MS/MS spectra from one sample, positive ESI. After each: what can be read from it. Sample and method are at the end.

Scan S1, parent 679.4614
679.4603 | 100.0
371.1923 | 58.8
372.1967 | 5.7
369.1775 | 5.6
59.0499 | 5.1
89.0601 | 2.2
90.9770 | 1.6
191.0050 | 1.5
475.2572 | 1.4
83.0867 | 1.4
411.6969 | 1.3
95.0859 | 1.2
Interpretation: [M+Na]+ of C33H68O12, probably PPG (11), CC(O)COC(C)COC(C)COC(C)COC(C)COC(C)COC(C)COC(C)COC(C)COC(C)COC(C)CO. This ion alone may not settle the call. Estimated probability 0.80. RT 2237 s.

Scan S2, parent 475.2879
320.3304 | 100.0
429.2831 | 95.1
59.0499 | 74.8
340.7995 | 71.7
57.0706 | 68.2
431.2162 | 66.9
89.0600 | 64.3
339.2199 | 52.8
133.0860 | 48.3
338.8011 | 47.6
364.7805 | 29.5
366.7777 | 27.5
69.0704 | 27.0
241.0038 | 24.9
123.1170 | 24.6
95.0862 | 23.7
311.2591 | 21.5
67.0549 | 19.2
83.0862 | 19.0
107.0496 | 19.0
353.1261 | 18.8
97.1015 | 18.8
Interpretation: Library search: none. No formula scored well. Mass differences fit CH2O2 to 429.2831. Small ions: 133.0860 C6H13O3+, 123.1170 C9H15+, 95.0862 C7H11+, 89.0600 C4H9O2+, 69.0704 C5H9+. RT 2237 s.

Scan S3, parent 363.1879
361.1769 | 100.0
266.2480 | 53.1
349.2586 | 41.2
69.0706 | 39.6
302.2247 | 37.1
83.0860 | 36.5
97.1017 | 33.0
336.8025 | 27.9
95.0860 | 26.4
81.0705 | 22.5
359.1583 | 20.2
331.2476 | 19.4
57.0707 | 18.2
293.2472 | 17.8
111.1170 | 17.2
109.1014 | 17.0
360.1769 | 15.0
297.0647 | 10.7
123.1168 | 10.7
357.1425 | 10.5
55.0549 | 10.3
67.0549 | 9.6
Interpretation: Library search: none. No formula scored well. Small ions: 97.1017 C7H13+, 95.0860 C7H11+, 83.0860 C6H11+, 81.0705 C6H9+, 69.0706 C5H9+. RT 2236 s.

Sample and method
Sample origin: Bathymodiolus puteoserpentis
Acquired on: Q Exactive
Study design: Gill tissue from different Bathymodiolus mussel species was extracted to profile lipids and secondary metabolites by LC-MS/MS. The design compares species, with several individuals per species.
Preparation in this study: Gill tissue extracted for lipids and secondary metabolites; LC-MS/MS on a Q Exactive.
Material: gill tissue
Study: Bathymodiolus comp
